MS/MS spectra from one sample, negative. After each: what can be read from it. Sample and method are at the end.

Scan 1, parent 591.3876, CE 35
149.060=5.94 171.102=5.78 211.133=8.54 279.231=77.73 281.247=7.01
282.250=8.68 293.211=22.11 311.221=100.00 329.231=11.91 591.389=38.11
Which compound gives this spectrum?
Likely formula C34H56O8 ([M-H]-, ion C34H55O8-). A better scan would help confirm this. Confidence 0.74. The spectrum may be mixed. tR 173 s.
Peaks: 591.389 = C34H55O8- precursor | 329.231 = C18H33O5- | 311.221 = C18H31O4- | 293.211 = C18H29O3- | 281.247 = C18H33O2- | 279.231 = C18H31O2- | 211.133 = C12H19O3- | 171.102 = C9H15O3- | 149.060 = C9H9O2-

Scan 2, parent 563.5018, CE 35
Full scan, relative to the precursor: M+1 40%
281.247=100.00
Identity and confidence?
Ion formula C36H67O4-; adduct and structure open. A better scan would help confirm this. Confidence 0.94. tR 172 s.
Peaks: 281.247 = C18H33O2-

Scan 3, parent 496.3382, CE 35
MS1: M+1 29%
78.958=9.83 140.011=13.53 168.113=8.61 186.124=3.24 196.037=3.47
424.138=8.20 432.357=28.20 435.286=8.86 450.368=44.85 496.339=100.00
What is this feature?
Likely formula C24H52NO7P ([M-H]-, ion C24H51NO7P-). tR 174 s.

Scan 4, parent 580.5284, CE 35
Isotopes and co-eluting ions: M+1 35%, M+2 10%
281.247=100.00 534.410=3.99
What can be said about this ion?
Best ion formula, uncertain: C36H70NO4-. Confidence 0.66. tR 172 s.
Peaks: 281.247 = C18H33O2-

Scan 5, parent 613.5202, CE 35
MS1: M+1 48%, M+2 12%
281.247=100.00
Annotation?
Best ion formula, uncertain: C40H69O4-. A better scan would help confirm this. Confidence 0.83. tR 172 s.
Peaks: 281.247 = C18H33O2-

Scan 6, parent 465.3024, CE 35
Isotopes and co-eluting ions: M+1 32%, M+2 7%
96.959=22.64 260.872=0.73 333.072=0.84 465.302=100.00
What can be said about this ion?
Likely formula C27H46O4S ([M-H]-, ion C27H45O4S-). Confidence 0.71. tR 171 s.
Possible structures for C27H46O4S [M-H]- (probability): cholesterol sulfate, CC(C)CCCC(C)C1CCC2C3CC=C4CC(OS(=O)(=O)O)CCC4(C)C3CCC12C, p=0.32 | CC(C)CCCC(C)C1CCC2C3CC=C4CCCC(OS(=O)(=O)O)C4(C)C3CCC12C, p=0.08 | CC(CCC(C)(C)C)C1CCC2C3CC=C4CC(OS(=O)(=O)O)CCC4(C)C3CCC12C, p=0.08 | CC(C)CCCC(C)C1CC2C3CC=C4CC(OS(=O)(=O)O)CCC4(C)C3CCC2(C)C1, p=0.06 | CC(C)CCCC(C)C1CCC2C3CC=C4C(OS(=O)(=O)O)CCCC4(C)C3CCC12C, p=0.03 | none of these, p=0.43
Peaks: 465.302 = C27H45O4S- precursor | 96.959 = HO4S-

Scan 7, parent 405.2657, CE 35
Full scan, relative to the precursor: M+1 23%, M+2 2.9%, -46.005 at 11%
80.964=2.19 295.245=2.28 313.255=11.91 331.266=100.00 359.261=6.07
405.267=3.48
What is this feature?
Losses from the precursor: C2H2O3 to 331.266. Formula candidates: C24H37O5- (92% of fragment height); C21H41O5S- (100% of fragment height). If C24H37O5-: peaks explained: 359.261 C23H35O3-, 331.266 C22H35O2-, 313.255 C22H33O-. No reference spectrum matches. tR 173 s.

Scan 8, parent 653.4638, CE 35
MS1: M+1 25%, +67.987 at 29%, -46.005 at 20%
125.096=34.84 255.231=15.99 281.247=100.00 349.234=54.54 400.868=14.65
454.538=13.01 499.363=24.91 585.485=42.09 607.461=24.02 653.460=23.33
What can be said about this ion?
Ion formula C37H65O9-; adduct and structure open. A better scan would help confirm this. Confidence 0.98. tR 173 s.
Peaks: 653.460 = C37H65O9- precursor | 607.461 = C36H63O7- (loss of CH2O2) | 499.363 = C28H51O7- (loss of C9H14O2) | 349.234 = C21H33O4- | 281.247 = C18H33O2- | 255.231 = C16H31O2- | 125.096 = C8H13O-

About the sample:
Species: Homo sapiens
Mass spectrometer: Obitrap ID-X Tribrid
This injection: decomposition stage: Fresh; method: HILIC, negative ESI, metabolomics; material: tibial bone; time: 2-10 days (fresh, pre-placement); clinical group: deceased body donor
Dataset: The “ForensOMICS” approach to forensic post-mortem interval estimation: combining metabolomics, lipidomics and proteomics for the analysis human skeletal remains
